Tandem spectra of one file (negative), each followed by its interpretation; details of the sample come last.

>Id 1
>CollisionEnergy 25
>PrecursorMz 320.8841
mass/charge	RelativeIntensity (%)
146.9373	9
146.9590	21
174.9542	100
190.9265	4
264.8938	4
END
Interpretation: Likely inorganic or metal-containing ion. Confidence 0.80. Observed at 0.7 min.

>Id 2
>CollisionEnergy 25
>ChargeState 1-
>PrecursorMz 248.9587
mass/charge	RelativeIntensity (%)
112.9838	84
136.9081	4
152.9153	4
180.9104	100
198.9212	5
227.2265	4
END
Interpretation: Likely inorganic or metal-containing ion. Confidence 0.80. The spectrum may be mixed. Observed at 0.7 min.

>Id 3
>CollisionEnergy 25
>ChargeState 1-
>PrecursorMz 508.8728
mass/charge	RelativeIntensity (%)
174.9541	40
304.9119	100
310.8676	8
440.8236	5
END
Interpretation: Likely inorganic or metal-containing ion. Confidence 0.80. Observed at 0.7 min.

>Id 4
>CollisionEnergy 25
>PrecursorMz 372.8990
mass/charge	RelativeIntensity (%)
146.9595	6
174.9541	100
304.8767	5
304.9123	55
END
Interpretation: Likely inorganic or metal-containing ion. Confidence 0.80. Observed at 0.7 min.

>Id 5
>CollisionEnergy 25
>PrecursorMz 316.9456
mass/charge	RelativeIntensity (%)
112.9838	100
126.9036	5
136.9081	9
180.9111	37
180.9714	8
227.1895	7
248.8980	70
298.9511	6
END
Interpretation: Likely inorganic or metal-containing ion. Confidence 0.80. The spectrum may be mixed. Observed at 0.7 min.

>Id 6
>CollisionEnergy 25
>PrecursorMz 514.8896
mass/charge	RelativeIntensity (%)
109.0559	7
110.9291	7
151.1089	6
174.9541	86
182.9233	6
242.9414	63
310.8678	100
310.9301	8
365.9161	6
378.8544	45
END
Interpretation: Likely inorganic or metal-containing ion. Confidence 0.80. Observed at 0.7 min.

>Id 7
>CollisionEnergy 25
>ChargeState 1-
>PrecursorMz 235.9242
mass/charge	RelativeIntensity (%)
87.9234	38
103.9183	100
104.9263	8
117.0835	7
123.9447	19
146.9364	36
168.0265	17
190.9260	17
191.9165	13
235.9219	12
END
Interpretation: Likely inorganic or metal-containing ion. Confidence 0.80. Observed at 0.7 min.

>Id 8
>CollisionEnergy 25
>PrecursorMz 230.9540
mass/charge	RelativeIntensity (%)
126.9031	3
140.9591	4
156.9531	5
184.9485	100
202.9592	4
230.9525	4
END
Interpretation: Likely inorganic or metal-containing ion. Confidence 0.80. Observed at 0.7 min.

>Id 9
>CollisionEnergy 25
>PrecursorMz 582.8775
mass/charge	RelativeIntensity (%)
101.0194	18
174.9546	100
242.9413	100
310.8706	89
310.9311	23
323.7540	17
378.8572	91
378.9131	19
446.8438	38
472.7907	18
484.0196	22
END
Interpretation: Likely inorganic or metal-containing ion. Confidence 0.80. Observed at 0.7 min.

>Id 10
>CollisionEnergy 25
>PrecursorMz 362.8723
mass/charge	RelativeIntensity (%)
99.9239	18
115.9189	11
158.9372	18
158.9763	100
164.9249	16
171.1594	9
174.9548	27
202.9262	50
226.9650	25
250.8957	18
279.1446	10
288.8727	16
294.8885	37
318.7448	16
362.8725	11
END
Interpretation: Likely inorganic or metal-containing ion. Confidence 0.80. Observed at 0.7 min.

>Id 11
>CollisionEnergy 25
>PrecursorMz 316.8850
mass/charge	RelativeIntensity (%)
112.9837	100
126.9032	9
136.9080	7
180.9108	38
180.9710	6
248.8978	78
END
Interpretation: Likely inorganic or metal-containing ion. Confidence 0.80. The spectrum may be mixed. Observed at 0.7 min.

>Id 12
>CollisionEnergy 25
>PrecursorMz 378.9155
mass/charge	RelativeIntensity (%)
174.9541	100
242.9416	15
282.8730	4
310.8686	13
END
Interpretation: Likely inorganic or metal-containing ion. Confidence 0.80. Observed at 0.7 min.

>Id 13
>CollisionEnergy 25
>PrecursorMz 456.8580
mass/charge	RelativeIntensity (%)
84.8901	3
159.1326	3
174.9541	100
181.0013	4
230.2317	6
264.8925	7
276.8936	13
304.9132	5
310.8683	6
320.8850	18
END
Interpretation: Likely inorganic or metal-containing ion. Confidence 0.80. Observed at 0.7 min.

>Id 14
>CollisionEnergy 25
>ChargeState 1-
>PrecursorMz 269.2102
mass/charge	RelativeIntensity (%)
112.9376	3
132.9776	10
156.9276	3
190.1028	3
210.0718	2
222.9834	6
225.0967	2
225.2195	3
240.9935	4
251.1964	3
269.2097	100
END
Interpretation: Ion formula probably C16H29O3-. A better scan would help confirm this. Observed at 0.7 min.

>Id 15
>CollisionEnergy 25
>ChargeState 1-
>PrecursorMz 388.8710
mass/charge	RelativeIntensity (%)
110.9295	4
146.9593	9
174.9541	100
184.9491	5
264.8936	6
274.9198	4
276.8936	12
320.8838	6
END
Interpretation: Likely inorganic or metal-containing ion. Confidence 0.80. Observed at 0.7 min.

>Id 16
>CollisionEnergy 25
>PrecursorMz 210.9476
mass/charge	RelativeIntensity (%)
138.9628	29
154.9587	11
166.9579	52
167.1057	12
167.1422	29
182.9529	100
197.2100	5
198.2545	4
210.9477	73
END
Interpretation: Likely inorganic or metal-containing ion. Confidence 0.80. Observed at 0.7 min.

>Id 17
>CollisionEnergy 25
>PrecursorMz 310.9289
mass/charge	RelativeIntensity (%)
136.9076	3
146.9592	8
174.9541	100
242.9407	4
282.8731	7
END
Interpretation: Likely inorganic or metal-containing ion. Confidence 0.80. Observed at 0.7 min.

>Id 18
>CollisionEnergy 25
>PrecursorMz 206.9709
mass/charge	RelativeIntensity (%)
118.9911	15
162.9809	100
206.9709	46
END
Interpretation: Likely inorganic or metal-containing ion. A better scan would help confirm this. Confidence 0.78. Observed at 0.7 min.

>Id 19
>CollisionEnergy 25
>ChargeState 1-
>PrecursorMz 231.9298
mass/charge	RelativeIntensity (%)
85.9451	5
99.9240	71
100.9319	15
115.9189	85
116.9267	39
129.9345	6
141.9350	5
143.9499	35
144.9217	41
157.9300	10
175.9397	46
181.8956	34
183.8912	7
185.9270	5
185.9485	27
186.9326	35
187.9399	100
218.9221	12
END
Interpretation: Likely inorganic or metal-containing ion. Confidence 0.80. Observed at 0.7 min.

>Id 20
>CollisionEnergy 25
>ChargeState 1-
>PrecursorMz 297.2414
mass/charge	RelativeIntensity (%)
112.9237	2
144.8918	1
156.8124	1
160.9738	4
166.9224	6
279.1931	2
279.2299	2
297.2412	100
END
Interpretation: Ion formula probably C18H33O3-. A better scan would help confirm this. Observed at 0.8 min.

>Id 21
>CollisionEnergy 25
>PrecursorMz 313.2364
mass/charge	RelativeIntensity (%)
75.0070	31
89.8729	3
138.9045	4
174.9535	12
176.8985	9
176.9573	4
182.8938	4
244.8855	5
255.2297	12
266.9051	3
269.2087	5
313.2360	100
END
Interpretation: Ion formula probably C18H33O4-. A better scan would help confirm this. Observed at 0.8 min.

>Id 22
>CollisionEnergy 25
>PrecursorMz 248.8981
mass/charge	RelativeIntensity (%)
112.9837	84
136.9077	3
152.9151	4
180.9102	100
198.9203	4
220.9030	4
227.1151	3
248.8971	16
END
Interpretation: Likely inorganic or metal-containing ion. Confidence 0.80. The spectrum may be mixed. Observed at 0.8 min.

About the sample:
Organism: Mus musculus
Acquired on: Thermo Q Exactive Plus Orbitrap
Method: negative mode, reversed phase C18
Treatment: high-fat diet
Time: 16 weeks
Genotype: LBP overexpression knock-in (LBP KI/KI)
Material: liver
This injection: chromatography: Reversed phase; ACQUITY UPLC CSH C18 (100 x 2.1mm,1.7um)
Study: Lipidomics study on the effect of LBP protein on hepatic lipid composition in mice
